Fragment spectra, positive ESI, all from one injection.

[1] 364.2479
57.0704[15] (C4H9+)
74.0970[86] (C4H12N+)
82.1166[4]
123.0438[13] (C7H7O2+)
136.0755[100] (C8H10NO+)
147.0435[11] (C9H7O2+)
165.0545[47] (C9H9O3+)
182.0813[55] (C9H12NO3+)
193.9896[4]
224.8308[10]
224.8533[9]
232.8179[4]
Interpretation: Likely N-Dodecanoyl-Tyrosine, CCCCCCCCCCCC(=O)NC(Cc1ccc(O)cc1)C(=O)O or a close isomer (C21H33NO4, [M+H]+). Class: Carboxylic acids and derivatives. Estimated probability 0.78. tR 332 s.
Structure candidates for C21H33NO4 [M+H]+, most likely first: N-Dodecanoyl-Tyrosine, CCCCCCCCCCCC(=O)NC(Cc1ccc(O)cc1)C(=O)O: 78%; none of these: 22%

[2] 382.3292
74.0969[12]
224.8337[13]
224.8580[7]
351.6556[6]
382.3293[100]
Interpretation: Ion formula probably C21H45NNaO3+. This ion alone may not settle the call. tR 332 s.

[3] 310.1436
53.0390[5] (C4H5+)
115.1541[6]
121.0648[100] (C8H9O+)
141.1231[5]
224.8275[9]
277.1086[19]
292.1325[46] (C19H18NO2+)
297.3100[5]
310.1428[6] (C19H20NO3+ (precursor))
Interpretation: Ion C19H20NO3+, likely [M+H]+ of C19H19NO3; structure open. Estimated probability 0.81. tR 233 s.

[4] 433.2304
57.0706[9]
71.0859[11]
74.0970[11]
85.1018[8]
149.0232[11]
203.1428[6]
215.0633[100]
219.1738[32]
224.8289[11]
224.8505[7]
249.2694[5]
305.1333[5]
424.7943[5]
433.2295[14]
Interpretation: Low-mass fragments fit 71.0859 C5H11+. Formula candidates: C21H34N2NaO6+ (score 0.18, explains 53%). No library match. tR 326 s.

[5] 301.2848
52.8976[5]
57.0706[8] (C4H9+)
74.0970[100] (C4H12N+)
126.1271[5] (C8H16N+)
202.9433[5]
Interpretation: Ion formula probably C17H37N2O2+. Estimated probability 0.66. tR 272 s.

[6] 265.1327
53.9978[6] (C2NO+)
66.8807[6]
121.0649[100] (C8H9O+)
145.0759[67] (C9H9N2+)
206.7930[6]
220.9696[16]
220.9955[22]
265.1330[98] (C17H17N2O+ (precursor))
Interpretation: Ion C17H17N2O+, likely [M+H]+ of C17H16N2O; structure open. This scan alone may not settle the call. Estimated probability 0.82. tR 165 s.
Structure candidates for C17H16N2O [M+H]+, most likely first: Oc1ccc(CCN=Cc2c[nH]c3ccccc23)cc1 (in silico): 10%; none of these: 90%

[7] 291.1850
56.8984[4]
105.0701[35] (C8H9+)
249.1425[8]
291.1859[100] (C20H23N2+ (precursor))
Interpretation: Ion C20H23N2+, likely [M+H]+ of C20H22N2; structure open. Estimated probability 0.83. tR 247 s.

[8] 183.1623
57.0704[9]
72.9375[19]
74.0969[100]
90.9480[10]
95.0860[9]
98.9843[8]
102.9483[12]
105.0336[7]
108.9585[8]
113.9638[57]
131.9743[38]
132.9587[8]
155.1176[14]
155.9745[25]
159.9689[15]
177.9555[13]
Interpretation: Low-mass fragments fit 74.0969 C4H12N+. No formula scored well. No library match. tR 258 s.

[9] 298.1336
88.9876[4]
181.0759[100] (C12H9N2+)
221.1652[15]
298.1336[77] (C20H16N3+ (precursor))
Interpretation: Ion C20H16N3+, likely [M+H]+ of C20H15N3; structure open. Estimated probability 0.73. tR 223 s.

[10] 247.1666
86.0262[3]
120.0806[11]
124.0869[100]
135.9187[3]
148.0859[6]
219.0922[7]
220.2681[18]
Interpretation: Possibly a dimer of the ion at 124.0869. Low-mass fragments fit 124.0869 C6H10N3+. Formula candidates: C12H19N6+ (score 0.26, explains 51%). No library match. tR 232 s.

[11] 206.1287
69.0706[30] (C5H9+)
88.0221[8]
88.0761[7] (C4H10NO+)
111.0556[77] (C5H7N2O+)
112.1192[6]
116.0530[25]
125.0239[10]
138.0658[45] (C6H8N3O+)
139.0503[100]
150.0662[30] (C7H8N3O+)
206.1309[9] (C11H16N3O+ (precursor))
Interpretation: Ion C11H16N3O+, likely [M+H]+ of C11H15N3O; structure open. Estimated probability 0.82. tR 176 s.
Structure candidates for C11H15N3O [M+H]+, most likely first: 5-methyl-N-[(E)-pent-3-enyl]pyrazine-2-carboxamide, CC=CCCNC(=O)c1cnc(C)cn1: 24%; N-(1-cyclopropylethyl)-5-methylpyrazine-2-carboxamide, Cc1cnc(C(=O)NC(C)C2CC2)cn1: 4%; none of these: 72%

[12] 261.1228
70.0657[83] (C4H8N+)
74.9461[5]
98.0602[31] (C5H8NO+)
107.0492[29] (C7H7O+)
118.9667[7]
120.0808[12] (C8H10N+)
135.0927[6] (C8H11N2+)
136.0754[95] (C8H10NO+)
144.0444[100] (C9H6NO+)
155.0815[18] (C7H11N2O2+)
224.8138[19]
Interpretation: Likely cyclo(tyrosyl-prolyl), O=C1NC(Cc2ccc(O)cc2)C(=O)N2CCCC12 or a close isomer (C14H16N2O3, [M+H]+). Class: Carboxylic acids and derivatives. Estimated probability 0.84. tR 252 s.
Structure candidates for C14H16N2O3 [M+H]+, most likely first: cyclo(tyrosyl-prolyl), O=C1NC(Cc2ccc(O)cc2)C(=O)N2CCCC12: 84%; O=C1NC2CCCN(C2=O)C1Cc1ccc(O)cc1: 11%; none of these: 5%

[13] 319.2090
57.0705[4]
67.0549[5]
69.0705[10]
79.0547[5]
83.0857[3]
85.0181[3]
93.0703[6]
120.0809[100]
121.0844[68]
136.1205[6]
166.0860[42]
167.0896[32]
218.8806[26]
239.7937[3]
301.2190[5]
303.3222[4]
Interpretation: Ion formula probably C19H28NO3+. The selected precursor is its M+1 isotope peak. Estimated probability 0.85. tR 323 s.

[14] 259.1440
69.0339[9] (C4H5O+)
135.0914[14] (C8H11N2+)
146.0597[5] (C9H8NO+)
219.8966[11]
219.9227[29]
229.0964[16] (C13H13N2O2+)
243.1117[8]
244.1210[29] (C14H16N2O2+•)
259.1439[100] (C15H19N2O2+ (precursor))
Interpretation: Ion C15H19N2O2+, likely [M+H]+ of C15H18N2O2; structure open. Estimated probability 0.71. tR 236 s.

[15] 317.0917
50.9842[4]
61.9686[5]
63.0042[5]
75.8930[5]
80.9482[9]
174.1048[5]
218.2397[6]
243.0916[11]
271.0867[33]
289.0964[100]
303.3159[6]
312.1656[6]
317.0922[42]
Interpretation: Neutral losses: CO to 289.0964, CH2O2 to 271.0867, C2H2O3 to 243.0916. Formula candidates: C19H13N2O3+ (score 0.89, explains 48%). Top candidate: [M+H]+ of C19H12N2O3. Under C19H13N2O3+: fragment formulas: 289.0964 C18H13N2O2+, 271.0867 C18H11N2O+, 243.0916 C17H11N2+. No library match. tR 312 s.

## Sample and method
Sample origin: Escherichia coli
Acquired on: Q Exactive HF
Preparation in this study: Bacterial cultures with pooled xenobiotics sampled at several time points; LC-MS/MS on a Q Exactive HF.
Run details: method: Q Exactive HF; time: time point 0
Project: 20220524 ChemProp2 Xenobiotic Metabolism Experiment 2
